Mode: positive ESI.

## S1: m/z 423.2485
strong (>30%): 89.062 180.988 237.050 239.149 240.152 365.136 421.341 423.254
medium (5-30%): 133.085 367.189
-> Tentative composition C20H40O7P+. This scan alone may not settle the call. Retention time: 6.8 min.

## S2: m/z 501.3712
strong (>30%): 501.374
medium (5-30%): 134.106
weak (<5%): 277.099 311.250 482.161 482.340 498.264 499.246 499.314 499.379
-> No confident formula. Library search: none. Retention time: 7.3 min.

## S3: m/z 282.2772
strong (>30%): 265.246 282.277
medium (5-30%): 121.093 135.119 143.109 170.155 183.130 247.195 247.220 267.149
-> The ion is C18H36NO+. This scan alone may not settle the call. Retention time: 7.2 min.

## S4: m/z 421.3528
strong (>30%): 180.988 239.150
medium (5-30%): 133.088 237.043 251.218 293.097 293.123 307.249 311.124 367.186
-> Tentative composition C23H49O6+. This scan alone may not settle the call. Much of the strong signal is not assigned to this ion. Retention time: 6.8 min.

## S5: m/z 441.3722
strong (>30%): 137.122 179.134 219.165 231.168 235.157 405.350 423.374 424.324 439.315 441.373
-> Tentative composition C30H49O2+. This scan alone may not settle the call. Much of the strong signal is not assigned to this ion. Retention time: 7.6 min.

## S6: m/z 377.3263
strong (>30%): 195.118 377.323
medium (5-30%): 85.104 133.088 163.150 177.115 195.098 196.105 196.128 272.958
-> The ion is C21H45O5+. This scan alone may not settle the call. Retention time: 6.6 min.

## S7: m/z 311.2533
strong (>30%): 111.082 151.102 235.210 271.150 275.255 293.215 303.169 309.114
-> The ion is C17H36NaO3+. Another ion of the same compound would help confirm this. Retention time: 6.9 min.

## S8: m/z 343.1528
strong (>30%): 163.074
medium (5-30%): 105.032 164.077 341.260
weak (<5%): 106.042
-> Tentatively Di(propylene glycol) dibenzoate, CC(COCC(C)OC(=O)c1ccccc1)OC(=O)c1ccccc1 (C20H22O5, [M+H]+). Likely class: Benzene and substituted derivatives. Retention time: 6.7 min.
Peaks: 105.032: C7H5O+; 163.074: C10H11O2+
Candidates for C20H22O5 [M+H]+, with the chance of each: 60% Di(propylene glycol) dibenzoate, CC(COCC(C)OC(=O)c1ccccc1)OC(=O)c1ccccc1; 11% 2-(2-benzoyloxypropoxy)propyl benzoate, CC(COC(=O)c1ccccc1)OCC(C)OC(=O)c1ccccc1; 10% 3-(3-benzoyloxypropoxy)propyl benzoate, O=C(OCCCOCCCOC(=O)c1ccccc1)c1ccccc1; 9% 2-(1-benzoyloxypropan-2-yloxy)propyl benzoate, CC(COC(=O)c1ccccc1)OC(C)COC(=O)c1ccccc1; 10% something else

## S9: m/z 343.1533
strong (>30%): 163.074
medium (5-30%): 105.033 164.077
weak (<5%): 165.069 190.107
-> [M+H]+ of C20H22O5, probably Di(propylene glycol) dibenzoate, CC(COCC(C)OC(=O)c1ccccc1)OC(=O)c1ccccc1. This scan alone may not settle the call. Retention time: 7.2 min.
Peaks: 105.033: C7H5O+ benzoyl; 163.074: C10H11O2+ (piece *CC(C)OC(=O)c1ccccc1); 165.069: C13H9+
Candidates for C20H22O5 [M+H]+, with the chance of each: 77% Di(propylene glycol) dibenzoate, CC(COCC(C)OC(=O)c1ccccc1)OC(=O)c1ccccc1; 4% 2-(2-benzoyloxypropoxy)propyl benzoate, CC(COC(=O)c1ccccc1)OCC(C)OC(=O)c1ccccc1; 19% something else

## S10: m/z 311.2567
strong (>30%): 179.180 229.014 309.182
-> Tentative composition C19H35O3+. Retention time: 6.9 min.

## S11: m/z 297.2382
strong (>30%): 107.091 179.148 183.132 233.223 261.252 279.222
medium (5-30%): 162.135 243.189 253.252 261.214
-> Tentative composition C18H33O3+. This scan alone may not settle the call. Much of the strong signal is not assigned to this ion. Retention time: 6.6 min.

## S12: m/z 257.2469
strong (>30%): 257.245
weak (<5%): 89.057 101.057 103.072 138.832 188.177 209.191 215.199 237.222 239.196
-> Tentative composition C16H33O2+. Retention time: 7.6 min.

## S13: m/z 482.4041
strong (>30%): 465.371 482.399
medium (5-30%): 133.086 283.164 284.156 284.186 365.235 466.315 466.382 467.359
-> The ion is C25H56NO7+. This scan alone may not settle the call. Retention time: 6.8 min.

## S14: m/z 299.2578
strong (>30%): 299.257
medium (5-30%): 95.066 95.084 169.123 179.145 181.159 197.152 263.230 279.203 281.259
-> Tentative composition C18H35O3+. This scan alone may not settle the call. Retention time: 6.6 min.

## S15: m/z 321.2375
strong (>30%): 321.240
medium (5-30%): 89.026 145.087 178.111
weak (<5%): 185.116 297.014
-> Tentative composition C18H34NaO3+. Another ion of the same compound would help confirm this. Retention time: 6.8 min.

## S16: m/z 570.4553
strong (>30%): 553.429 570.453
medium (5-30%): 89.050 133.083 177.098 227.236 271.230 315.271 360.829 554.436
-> The ion is C29H64NO9+. This scan alone may not settle the call. Retention time: 6.6 min.

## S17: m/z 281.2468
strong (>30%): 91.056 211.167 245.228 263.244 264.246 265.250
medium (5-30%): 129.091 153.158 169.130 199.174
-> Mass differences fit 2 H2O to 245.228. No confident formula. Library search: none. Retention time: 7.3 min.

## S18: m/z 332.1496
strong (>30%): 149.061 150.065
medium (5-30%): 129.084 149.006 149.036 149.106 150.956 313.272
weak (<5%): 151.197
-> Tentative composition C18H22NO5+. This scan alone may not settle the call. Retention time: 7.5 min.
Peaks: 149.061: C9H9O2+

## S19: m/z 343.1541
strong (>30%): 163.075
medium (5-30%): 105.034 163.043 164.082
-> Tentatively Di(propylene glycol) dibenzoate, CC(COCC(C)OC(=O)c1ccccc1)OC(=O)c1ccccc1 (C20H22O5, [M+H]+). Likely class: Benzene and substituted derivatives. Retention time: 7.0 min.
Peaks: 105.034: C7H5O+; 163.075: C10H11O2+
Candidates for C20H22O5 [M+H]+, with the chance of each: 61% Di(propylene glycol) dibenzoate, CC(COCC(C)OC(=O)c1ccccc1)OC(=O)c1ccccc1; 11% 2-(2-benzoyloxypropoxy)propyl benzoate, CC(COC(=O)c1ccccc1)OCC(C)OC(=O)c1ccccc1; 10% 3-(3-benzoyloxypropoxy)propyl benzoate, O=C(OCCCOCCCOC(=O)c1ccccc1)c1ccccc1; 9% 2-(1-benzoyloxypropan-2-yloxy)propyl benzoate, CC(COC(=O)c1ccccc1)OC(C)COC(=O)c1ccccc1; 9% something else

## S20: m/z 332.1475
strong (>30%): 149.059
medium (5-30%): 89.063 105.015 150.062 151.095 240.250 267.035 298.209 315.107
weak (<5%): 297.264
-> Tentative composition C18H22NO5+. Retention time: 6.9 min.
Peaks: 149.059: C9H9O2+; 151.095: C6H15O4+

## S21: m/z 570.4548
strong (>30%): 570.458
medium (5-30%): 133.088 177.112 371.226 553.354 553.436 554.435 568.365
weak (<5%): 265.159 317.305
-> Ion C29H64NO9+, likely [M+NH4]+ of C29H60O9; structure open. Likely class: Organooxygen compounds. This scan alone may not settle the call. Retention time: 6.8 min.
Peaks: 133.088: C6H13O3+; 177.112: C8H17O4+; 317.305: C19H41O3+; 371.226: C16H35O9+; 553.436: C29H61O9+ loss of NH3; 570.458: precursor
Candidates for C29H60O9 [M+NH4]+, with the chance of each: 27% CCCCCCCCCCCCCOCCOCCOCCOCCOCCOCCOCCOCCO; 6% CC(C)CCCCCCCCCCOCCOCCOCCOCCOCCOCCOCCOCCO; 67% something else

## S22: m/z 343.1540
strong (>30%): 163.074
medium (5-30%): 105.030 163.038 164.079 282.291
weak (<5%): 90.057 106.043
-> [M+H]+ of C20H22O5, probably Di(propylene glycol) dibenzoate, CC(COCC(C)OC(=O)c1ccccc1)OC(=O)c1ccccc1. This scan alone may not settle the call. Retention time: 7.2 min.
Peaks: 163.038: C9H7O3+; 163.074: C10H11O2+ (piece *CC(C)OC(=O)c1ccccc1)
Candidates for C20H22O5 [M+H]+, with the chance of each: 77% Di(propylene glycol) dibenzoate, CC(COCC(C)OC(=O)c1ccccc1)OC(=O)c1ccccc1; 23% something else

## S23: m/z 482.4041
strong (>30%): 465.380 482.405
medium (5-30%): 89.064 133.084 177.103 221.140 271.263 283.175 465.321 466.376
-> The ion is C25H56NO7+. Likely class: Organooxygen compounds. This scan alone may not settle the call. Retention time: 6.7 min.
Peaks: 283.175: C12H27O7+; 465.380: C25H53O7+ loss of NH3; 466.376: C24H52NO7+ loss of CH4; 482.405: precursor

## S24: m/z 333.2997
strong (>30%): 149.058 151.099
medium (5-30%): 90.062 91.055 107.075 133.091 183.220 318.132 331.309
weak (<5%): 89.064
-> The ion is C19H41O4+. This scan alone may not settle the call. Much of the strong signal is not assigned to this ion. Retention time: 6.8 min.

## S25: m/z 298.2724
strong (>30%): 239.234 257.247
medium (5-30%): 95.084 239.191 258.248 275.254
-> The ion is C18H36NO2+. This scan alone may not settle the call. Retention time: 7.6 min.
Peaks: 95.084: C7H11+; 239.234: C16H31O+ loss of C2H5NO; 257.247: C16H33O2+ loss of C2H3N

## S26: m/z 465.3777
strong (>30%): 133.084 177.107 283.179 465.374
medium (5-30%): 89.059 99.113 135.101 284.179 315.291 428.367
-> Tentative composition C25H53O7+. Much of the strong signal is not assigned to this ion. Retention time: 6.8 min.

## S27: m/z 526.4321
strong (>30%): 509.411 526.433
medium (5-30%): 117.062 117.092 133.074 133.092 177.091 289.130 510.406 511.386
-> Tentative composition C27H60NO8+. This scan alone may not settle the call. Retention time: 6.6 min.

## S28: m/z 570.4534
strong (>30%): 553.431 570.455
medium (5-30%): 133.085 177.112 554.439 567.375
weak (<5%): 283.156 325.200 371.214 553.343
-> Ion C29H64NO9+, likely [M+NH4]+ of C29H60O9; structure open. Likely class: Organooxygen compounds. This scan alone may not settle the call. Retention time: 6.7 min.
Peaks: 133.085: C6H13O3+; 177.112: C8H17O4+; 283.156: C15H23O5+; 553.431: C29H61O9+ loss of NH3; 570.455: precursor
Candidates for C29H60O9 [M+NH4]+, with the chance of each: 27% CCCCCCCCCCCCCOCCOCCOCCOCCOCCOCCOCCOCCO; 6% CC(C)CCCCCCCCCCOCCOCCOCCOCCOCCOCCOCCOCCO; 67% something else

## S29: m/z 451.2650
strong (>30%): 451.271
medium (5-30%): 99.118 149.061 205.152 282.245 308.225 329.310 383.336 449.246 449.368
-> Tentative composition C23H40NaO7+. Another ion of the same compound would help confirm this. Retention time: 7.1 min.

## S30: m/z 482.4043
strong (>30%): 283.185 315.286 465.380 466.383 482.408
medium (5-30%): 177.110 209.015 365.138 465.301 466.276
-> The ion is C25H56NO7+. This scan alone may not settle the call. Retention time: 6.9 min.

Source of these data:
Source given for the study: environmental samples
Mass spectrometer: maXis
Sample metadata: treatment: cadaver decomposition; method: reverse phase C18, positive ESI, maXis II; setting: temperate forest facility; material: soil swab near human cadaver
Dataset: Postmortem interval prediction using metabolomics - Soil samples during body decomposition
